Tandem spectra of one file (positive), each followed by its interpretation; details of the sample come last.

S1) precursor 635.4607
strong (>30%): 635.4612 [precursor]
medium (5-30%): 618.4573 [C34H63N2NaO6+•] 617.4492 [C34H62N2NaO6+ (loss of H2O)] 573.4571 [C33H62N2NaO4+ (loss of CH2O3)] 548.4265 [C31H59NNaO5+ (loss of C3H5NO2)] 530.4180 495.4396 [C31H59O4+ (loss of C3H5N2NaO3)] 422.2764 421.2704 403.2584 334.2352 [C18H33NNaO3+] 110.0241 [C5H4NO2+]
weak (<5%): 633.4502 571.4575 [C33H63O7+ (loss of CHN2Na)] 549.5231 540.6632 528.4417 516.4734 [C32H63NNaO2+ (loss of C2HNO5)] 351.1537 307.2578 [C15H35N2O4+] 279.1116 272.9139 237.2276 233.1494 [C10H21N2O4+] 172.0491 145.1026 140.0749 110.0590 [C6H8NO+]
-> Best ion formula, uncertain: C34H64N2NaO7+. This ion alone may not settle the call. Eluted at 9.4 min.

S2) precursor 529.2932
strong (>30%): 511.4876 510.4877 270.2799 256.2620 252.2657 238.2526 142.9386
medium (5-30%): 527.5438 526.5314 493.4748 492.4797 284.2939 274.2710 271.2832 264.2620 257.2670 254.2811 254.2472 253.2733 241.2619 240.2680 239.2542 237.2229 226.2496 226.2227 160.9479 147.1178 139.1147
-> Not annotated. Eluted at 9.5 min.

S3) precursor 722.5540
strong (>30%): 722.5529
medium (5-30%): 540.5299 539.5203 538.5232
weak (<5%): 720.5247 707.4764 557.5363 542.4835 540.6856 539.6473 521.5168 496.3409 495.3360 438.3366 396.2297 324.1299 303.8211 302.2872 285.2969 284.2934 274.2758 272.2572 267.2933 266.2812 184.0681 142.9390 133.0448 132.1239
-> Best ion formula, uncertain: C42H76NO8+. A better scan would help confirm this. Eluted at 9.7 min.

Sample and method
Source: Mus musculus
Acquired on: impact
Sample: method: C18 RP-UHPLC, Bruker Maxis Impact, positive ESI; material: caecum tissue; extract: methanol-water (1:1); health: healthy
Study: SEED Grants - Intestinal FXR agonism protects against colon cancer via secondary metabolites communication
